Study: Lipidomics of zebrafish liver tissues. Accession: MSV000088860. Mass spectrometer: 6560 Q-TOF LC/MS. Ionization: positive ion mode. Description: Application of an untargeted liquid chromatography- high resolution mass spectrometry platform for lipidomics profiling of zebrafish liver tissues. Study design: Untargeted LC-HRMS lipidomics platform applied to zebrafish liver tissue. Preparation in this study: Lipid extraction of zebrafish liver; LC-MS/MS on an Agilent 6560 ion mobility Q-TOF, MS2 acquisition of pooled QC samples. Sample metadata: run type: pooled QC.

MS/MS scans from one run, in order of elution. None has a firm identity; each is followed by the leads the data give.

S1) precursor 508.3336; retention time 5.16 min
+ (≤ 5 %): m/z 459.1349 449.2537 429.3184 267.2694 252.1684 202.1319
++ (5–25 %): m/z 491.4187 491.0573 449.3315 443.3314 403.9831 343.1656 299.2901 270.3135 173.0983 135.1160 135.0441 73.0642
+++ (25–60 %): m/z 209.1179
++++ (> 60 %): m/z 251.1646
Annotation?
Tentative composition C28H46NO7+.
Peaks:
73.0642: C4H9O+
135.0441: C8H7O2+
135.1160: C10H15+
209.1179: C12H17O3+
251.1646: C15H23O3+
267.2694: C18H35O+
270.3135: C18H40N+
449.2537: C25H37O7+ (C3H9N lost)

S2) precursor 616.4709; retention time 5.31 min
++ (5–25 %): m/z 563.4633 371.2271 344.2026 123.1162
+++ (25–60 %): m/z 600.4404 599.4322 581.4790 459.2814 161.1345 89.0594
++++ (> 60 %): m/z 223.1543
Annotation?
Fragments with one fitting formula: 123.1162 C9H15+, 89.0594 C4H9O2+.

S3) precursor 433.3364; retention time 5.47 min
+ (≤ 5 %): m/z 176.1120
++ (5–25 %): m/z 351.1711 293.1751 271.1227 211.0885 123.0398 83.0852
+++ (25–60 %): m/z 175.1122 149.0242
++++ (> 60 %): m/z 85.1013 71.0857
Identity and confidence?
C27H45O4+; most likely C27H44O4 as [M+H]+. No structure assigned.
Candidates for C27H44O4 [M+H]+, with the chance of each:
2-O-decyl 1-O-nonyl benzene-1,2-dicarboxylate, CCCCCCCCCCOC(=O)c1ccccc1C(=O)OCCCCCCCCC (20%)
CC(C)CCCCCCCOC(=O)c1ccccc1C(=O)OCCCCCCC(C)C (9%)
CC(C)CCCCCCCCOC(=O)c1ccccc1C(=O)OCCCCCC(C)C (5%)
2-(16-methyloctadecoxycarbonyl)benzoic acid, CCC(C)CCCCCCCCCCCCCCCOC(=O)c1ccccc1C(=O)O (5%)
2-O-(6-methylheptyl) 1-O-undecyl benzene-1,2-dicarboxylate, CCCCCCCCCCCOC(=O)c1ccccc1C(=O)OCCCCCC(C)C (4%)
other (57%)
Peaks:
71.0857: C5H11+
83.0852: C6H11+
85.1013: C6H13+
149.0242: C8H5O3+
175.1122: C12H15O+
293.1751: C17H25O4+

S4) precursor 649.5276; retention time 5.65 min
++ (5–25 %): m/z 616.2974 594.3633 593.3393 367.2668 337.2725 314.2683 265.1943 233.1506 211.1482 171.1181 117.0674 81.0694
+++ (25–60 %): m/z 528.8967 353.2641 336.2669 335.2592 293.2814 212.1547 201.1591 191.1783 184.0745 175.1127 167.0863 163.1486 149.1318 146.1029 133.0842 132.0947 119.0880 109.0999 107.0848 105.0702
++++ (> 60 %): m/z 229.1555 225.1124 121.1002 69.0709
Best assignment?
Fragments with one fitting formula: 163.1486 C12H19+, 149.1318 C11H17+, 107.0848 C8H11+, 105.0702 C8H9+, 81.0694 C6H9+.

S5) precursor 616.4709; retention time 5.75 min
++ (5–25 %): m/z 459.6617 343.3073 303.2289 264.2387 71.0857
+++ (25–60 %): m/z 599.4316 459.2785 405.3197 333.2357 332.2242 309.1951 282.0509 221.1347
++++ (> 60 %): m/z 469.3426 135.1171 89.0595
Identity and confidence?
Tentative composition C30H66NO11+. This scan alone may not settle the call.

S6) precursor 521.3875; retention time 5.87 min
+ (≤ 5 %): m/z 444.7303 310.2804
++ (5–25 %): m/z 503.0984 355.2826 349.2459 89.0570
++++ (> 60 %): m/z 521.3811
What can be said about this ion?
Tentative composition C29H54NaO6+. This scan alone may not settle the call.

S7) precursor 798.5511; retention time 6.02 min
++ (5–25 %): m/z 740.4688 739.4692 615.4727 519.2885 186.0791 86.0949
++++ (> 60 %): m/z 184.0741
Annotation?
Tentative composition C45H78NNaO7P+. This ion alone may not settle the call.
Peaks:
519.2885: C29H44O6P+
739.4692: C42H69NaO7P+ (C3H9N lost)

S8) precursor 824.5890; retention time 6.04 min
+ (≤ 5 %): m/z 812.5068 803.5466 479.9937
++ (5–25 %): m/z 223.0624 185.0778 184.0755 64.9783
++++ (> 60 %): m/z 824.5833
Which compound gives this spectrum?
Tentative composition C46H83NO9P+.
Peaks:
184.0755: C12H10NO+
223.0624: C14H9NO2+•
824.5833: C46H83NO9P+ (precursor)

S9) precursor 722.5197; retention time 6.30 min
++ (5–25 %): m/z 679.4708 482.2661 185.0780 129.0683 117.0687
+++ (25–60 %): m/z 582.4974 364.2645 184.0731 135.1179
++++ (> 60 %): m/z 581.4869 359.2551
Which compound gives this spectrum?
Ion formula C41H73NO7P+; adduct and structure open. Class: Glycerophospholipids.
Peaks:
117.0687: C9H9+
184.0731: C5H15NO4P+
364.2645: C25H34NO+
482.2661: C25H41NO6P+
582.4974: C35H69NO3P+
679.4708: C39H68O7P+ (C2H5N lost)

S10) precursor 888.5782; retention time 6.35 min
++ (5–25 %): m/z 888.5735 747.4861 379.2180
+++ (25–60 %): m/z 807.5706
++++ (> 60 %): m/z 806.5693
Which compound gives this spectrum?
Tentative composition C48H84NNaO10P+. This ion alone may not settle the call.

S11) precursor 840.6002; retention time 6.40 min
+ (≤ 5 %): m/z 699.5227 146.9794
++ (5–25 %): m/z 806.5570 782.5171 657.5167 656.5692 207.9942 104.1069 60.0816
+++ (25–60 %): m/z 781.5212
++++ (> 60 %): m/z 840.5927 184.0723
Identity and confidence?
Tentative composition C48H84NNaO7P+. Class: Glycerophospholipids.
Peaks:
60.0816: C3H10N+
104.1069: C5H14NO+
782.5171: C45H76NaO7P+•
840.5927: C48H84NNaO7P+ (precursor)

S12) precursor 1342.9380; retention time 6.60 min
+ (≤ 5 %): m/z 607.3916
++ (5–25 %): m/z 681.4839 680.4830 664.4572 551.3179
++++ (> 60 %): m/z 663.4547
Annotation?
Tentative composition C84H130NO8P2+. This ion alone may not settle the call. Some main peaks are unassigned, so the spectrum may be mixed.

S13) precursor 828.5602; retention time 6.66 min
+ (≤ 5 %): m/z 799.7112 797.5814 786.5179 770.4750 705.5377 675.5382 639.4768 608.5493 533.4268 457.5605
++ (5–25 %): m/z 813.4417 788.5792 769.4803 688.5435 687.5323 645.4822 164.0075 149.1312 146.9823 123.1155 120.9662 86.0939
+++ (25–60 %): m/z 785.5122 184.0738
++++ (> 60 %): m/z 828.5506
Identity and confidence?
Tentatively the lipid PC 40:9 (C48H78NO8P, [M+H]+).
Peaks:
149.1312: C11H17+
184.0738: C5H15NO4P+
675.5382: C45H71O4+
688.5435: C42H75NO4P+
705.5377: C46H74O3P+
769.4803: C45H70O8P+ (C3H9N lost)
770.4750: C44H69NO8P+ (C4H10 lost)
785.5122: C46H74O8P+ (C2H5N lost)
828.5506: C48H79NO8P+ (precursor)

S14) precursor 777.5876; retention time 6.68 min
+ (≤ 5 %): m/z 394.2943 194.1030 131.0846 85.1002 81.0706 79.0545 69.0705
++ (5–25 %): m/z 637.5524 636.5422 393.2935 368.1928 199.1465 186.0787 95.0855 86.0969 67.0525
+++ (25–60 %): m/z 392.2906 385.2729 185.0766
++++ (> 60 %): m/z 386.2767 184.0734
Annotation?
Fragments with one fitting formula: 95.0855 C7H11+, 86.0969 C5H12N+.

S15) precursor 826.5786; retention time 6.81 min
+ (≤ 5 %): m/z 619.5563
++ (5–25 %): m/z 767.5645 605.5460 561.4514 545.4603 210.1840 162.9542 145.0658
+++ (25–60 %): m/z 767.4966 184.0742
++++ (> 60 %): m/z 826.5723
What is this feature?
Tentative composition C44H86KNO8P+. This ion alone may not settle the call.
Peaks:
210.1840: C13H24NO+
561.4514: C35H61O5+
605.5460: C39H73O4+
767.4966: C41H77KO8P+ (C3H9N lost)
826.5723: C44H86KNO8P+ (precursor)

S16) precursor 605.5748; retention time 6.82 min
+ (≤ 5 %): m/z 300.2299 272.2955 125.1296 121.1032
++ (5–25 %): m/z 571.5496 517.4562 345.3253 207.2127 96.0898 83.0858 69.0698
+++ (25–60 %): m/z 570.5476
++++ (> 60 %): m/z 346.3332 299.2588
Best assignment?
Fragments with one fitting formula: 83.0858 C6H11+, 69.0698 C5H9+.
